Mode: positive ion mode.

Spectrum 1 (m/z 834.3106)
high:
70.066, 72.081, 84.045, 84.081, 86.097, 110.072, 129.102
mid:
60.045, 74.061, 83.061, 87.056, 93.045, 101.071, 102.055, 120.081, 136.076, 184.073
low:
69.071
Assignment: Small ions: 120.081 C8H10N+, 110.072 C5H8N3+, 102.055 C4H8NO2+, 101.071 C4H9N2O+, 93.045 C5H5N2+, 87.056 C3H7N2O+, 86.097 C5H12N+, 84.081 C5H10N+, 84.045 C4H6NO+, 83.061 C4H7N2+, 74.061 C3H8NO+, 72.081 C4H10N+, 70.066 C4H8N+, 69.071 C5H9+, 60.045 C2H6NO+. Often a marker: 120.081 (phenylalanine immonium), 110.072 (histidine immonium), 84.081 (lysine or pipecolate immonium); isomers are possible. No formula scored well. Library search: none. It comes off at 363 s.

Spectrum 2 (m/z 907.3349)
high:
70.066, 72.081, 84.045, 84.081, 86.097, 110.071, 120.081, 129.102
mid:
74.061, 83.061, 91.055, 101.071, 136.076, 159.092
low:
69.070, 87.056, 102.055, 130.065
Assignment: Small ions: 159.092 C10H11N2+, 130.065 C9H8N+, 120.081 C8H10N+, 110.071 C5H8N3+, 102.055 C4H8NO2+, 101.071 C4H9N2O+, 91.055 C7H7+, 87.056 C3H7N2O+, 86.097 C5H12N+, 84.081 C5H10N+, 84.045 C4H6NO+, 83.061 C4H7N2+, 74.061 C3H8NO+, 72.081 C4H10N+, 70.066 C4H8N+, 69.070 C5H9+. Often a marker: 120.081 (phenylalanine immonium), 110.071 (histidine immonium), 86.097 (leucine or isoleucine immonium); isomers are possible. No formula scored well. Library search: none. It comes off at 369 s.

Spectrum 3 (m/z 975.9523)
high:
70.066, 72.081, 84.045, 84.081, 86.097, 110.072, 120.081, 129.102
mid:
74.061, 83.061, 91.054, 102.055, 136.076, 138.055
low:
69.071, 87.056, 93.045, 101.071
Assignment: Small ions: 138.055 C7H8NO2+, 120.081 C8H10N+, 110.072 C5H8N3+, 102.055 C4H8NO2+, 101.071 C4H9N2O+, 93.045 C5H5N2+, 91.054 C7H7+, 87.056 C3H7N2O+, 86.097 C5H12N+, 84.081 C5H10N+, 84.045 C4H6NO+, 83.061 C4H7N2+, 74.061 C3H8NO+, 72.081 C4H10N+, 70.066 C4H8N+, 69.071 C5H9+. Often a marker: 120.081 (phenylalanine immonium), 110.072 (histidine immonium), 86.097 (leucine or isoleucine immonium); isomers are possible. No formula scored well. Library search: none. It comes off at 363 s.

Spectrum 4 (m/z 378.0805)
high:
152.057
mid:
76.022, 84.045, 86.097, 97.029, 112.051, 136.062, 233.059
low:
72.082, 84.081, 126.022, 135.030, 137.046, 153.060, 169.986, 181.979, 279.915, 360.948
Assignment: Ion C11H17N5O8P+, likely [M+H]+ of C11H16N5O8P; structure open. Estimated probability 0.83. It comes off at 23 s.
Assigned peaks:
  72.082: C4H10N+
  84.045: C4H6NO+
  84.081: C5H10N+
  86.097: C5H12N+
  97.029: C5H5O2+
  112.051: C4H6N3O+
  135.030: C5H3N4O+
  136.062: C5H6N5+

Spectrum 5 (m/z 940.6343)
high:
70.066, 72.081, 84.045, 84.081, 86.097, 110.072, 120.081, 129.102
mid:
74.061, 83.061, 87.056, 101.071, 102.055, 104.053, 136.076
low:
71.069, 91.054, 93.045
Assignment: Small ions: 120.081 C8H10N+, 110.072 C5H8N3+, 102.055 C4H8NO2+, 101.071 C4H9N2O+, 93.045 C5H5N2+, 91.054 C7H7+, 87.056 C3H7N2O+, 86.097 C5H12N+, 84.081 C5H10N+, 84.045 C4H6NO+, 83.061 C4H7N2+, 74.061 C3H8NO+, 72.081 C4H10N+, 70.066 C4H8N+. Often a marker: 120.081 (phenylalanine immonium), 110.072 (histidine immonium), 86.097 (leucine or isoleucine immonium); isomers are possible. No formula scored well. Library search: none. It comes off at 369 s.

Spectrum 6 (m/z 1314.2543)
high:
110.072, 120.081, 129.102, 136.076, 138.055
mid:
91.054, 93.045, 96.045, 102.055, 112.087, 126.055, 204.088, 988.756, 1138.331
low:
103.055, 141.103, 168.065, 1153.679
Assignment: Small ions: 141.103 C7H13N2O+, 120.081 C8H10N+, 112.087 C5H10N3+, 110.072 C5H8N3+, 103.055 C8H7+, 102.055 C4H8NO2+, 96.045 C5H6NO+, 93.045 C5H5N2+, 91.054 C7H7+. Often a marker: 120.081 (phenylalanine immonium), 110.072 (histidine immonium); isomers are possible. No formula scored well. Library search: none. It comes off at 369 s.

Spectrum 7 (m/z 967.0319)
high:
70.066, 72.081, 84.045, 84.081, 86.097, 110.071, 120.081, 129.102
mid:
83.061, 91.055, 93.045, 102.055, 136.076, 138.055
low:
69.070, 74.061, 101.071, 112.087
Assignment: Small ions: 120.081 C8H10N+, 112.087 C5H10N3+, 110.071 C5H8N3+, 102.055 C4H8NO2+, 101.071 C4H9N2O+, 93.045 C5H5N2+, 91.055 C7H7+, 86.097 C5H12N+, 84.081 C5H10N+, 84.045 C4H6NO+, 83.061 C4H7N2+, 74.061 C3H8NO+, 72.081 C4H10N+, 70.066 C4H8N+, 69.070 C5H9+. Often a marker: 120.081 (phenylalanine immonium), 110.071 (histidine immonium), 86.097 (leucine or isoleucine immonium); isomers are possible. No formula scored well. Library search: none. It comes off at 366 s.

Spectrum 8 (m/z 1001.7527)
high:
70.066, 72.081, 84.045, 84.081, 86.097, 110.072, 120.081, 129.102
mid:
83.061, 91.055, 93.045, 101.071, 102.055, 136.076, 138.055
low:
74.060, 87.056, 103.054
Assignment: Small ions: 120.081 C8H10N+, 110.072 C5H8N3+, 103.054 C8H7+, 102.055 C4H8NO2+, 101.071 C4H9N2O+, 93.045 C5H5N2+, 91.055 C7H7+, 87.056 C3H7N2O+, 86.097 C5H12N+, 84.081 C5H10N+, 84.045 C4H6NO+, 83.061 C4H7N2+, 74.060 C3H8NO+, 72.081 C4H10N+, 70.066 C4H8N+. Often a marker: 120.081 (phenylalanine immonium), 110.072 (histidine immonium), 86.097 (leucine or isoleucine immonium); isomers are possible. No formula scored well. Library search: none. It comes off at 367 s.

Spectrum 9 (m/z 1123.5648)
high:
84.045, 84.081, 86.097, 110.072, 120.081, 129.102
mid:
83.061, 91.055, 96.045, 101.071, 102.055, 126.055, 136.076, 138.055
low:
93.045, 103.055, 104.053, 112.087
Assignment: Small ions: 120.081 C8H10N+, 112.087 C5H10N3+, 110.072 C5H8N3+, 103.055 C8H7+, 102.055 C4H8NO2+, 101.071 C4H9N2O+, 96.045 C5H6NO+, 93.045 C5H5N2+, 91.055 C7H7+, 86.097 C5H12N+, 84.081 C5H10N+, 84.045 C4H6NO+, 83.061 C4H7N2+. Often a marker: 120.081 (phenylalanine immonium), 110.072 (histidine immonium), 86.097 (leucine or isoleucine immonium); isomers are possible. No formula scored well. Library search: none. It comes off at 361 s.

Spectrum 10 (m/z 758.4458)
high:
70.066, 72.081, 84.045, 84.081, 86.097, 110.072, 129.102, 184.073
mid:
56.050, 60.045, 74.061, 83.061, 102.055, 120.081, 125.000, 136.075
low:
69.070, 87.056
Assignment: Small ions: 120.081 C8H10N+, 110.072 C5H8N3+, 102.055 C4H8NO2+, 87.056 C3H7N2O+, 86.097 C5H12N+, 84.081 C5H10N+, 84.045 C4H6NO+, 83.061 C4H7N2+, 74.061 C3H8NO+, 72.081 C4H10N+, 70.066 C4H8N+, 69.070 C5H9+, 60.045 C2H6NO+, 56.050 C3H6N+. Often a marker: 120.081 (phenylalanine immonium), 110.072 (histidine immonium), 84.081 (lysine or pipecolate immonium); isomers are possible. No formula scored well. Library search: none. It comes off at 365 s.

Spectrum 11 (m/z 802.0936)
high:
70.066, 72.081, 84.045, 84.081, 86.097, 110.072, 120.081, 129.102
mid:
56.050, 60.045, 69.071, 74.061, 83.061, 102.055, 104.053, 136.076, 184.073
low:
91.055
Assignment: Small ions: 120.081 C8H10N+, 110.072 C5H8N3+, 102.055 C4H8NO2+, 91.055 C7H7+, 86.097 C5H12N+, 84.081 C5H10N+, 84.045 C4H6NO+, 83.061 C4H7N2+, 74.061 C3H8NO+, 72.081 C4H10N+, 70.066 C4H8N+, 69.071 C5H9+, 60.045 C2H6NO+, 56.050 C3H6N+. Often a marker: 120.081 (phenylalanine immonium), 110.072 (histidine immonium), 84.081 (lysine or pipecolate immonium); isomers are possible. No formula scored well. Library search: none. It comes off at 361 s.

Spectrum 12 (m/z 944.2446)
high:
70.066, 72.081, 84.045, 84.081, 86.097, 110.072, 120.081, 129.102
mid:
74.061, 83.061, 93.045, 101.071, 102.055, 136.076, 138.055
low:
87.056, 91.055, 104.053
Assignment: Small ions: 120.081 C8H10N+, 110.072 C5H8N3+, 102.055 C4H8NO2+, 101.071 C4H9N2O+, 93.045 C5H5N2+, 91.055 C7H7+, 87.056 C3H7N2O+, 86.097 C5H12N+, 84.081 C5H10N+, 84.045 C4H6NO+, 83.061 C4H7N2+, 74.061 C3H8NO+, 72.081 C4H10N+, 70.066 C4H8N+. Often a marker: 120.081 (phenylalanine immonium), 110.072 (histidine immonium), 86.097 (leucine or isoleucine immonium); isomers are possible. No formula scored well. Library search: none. It comes off at 363 s.

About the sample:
Acquired on: Q Exactive
Run type: pooled QC
Method: C8 column, positive mode, Q Exactive
Study: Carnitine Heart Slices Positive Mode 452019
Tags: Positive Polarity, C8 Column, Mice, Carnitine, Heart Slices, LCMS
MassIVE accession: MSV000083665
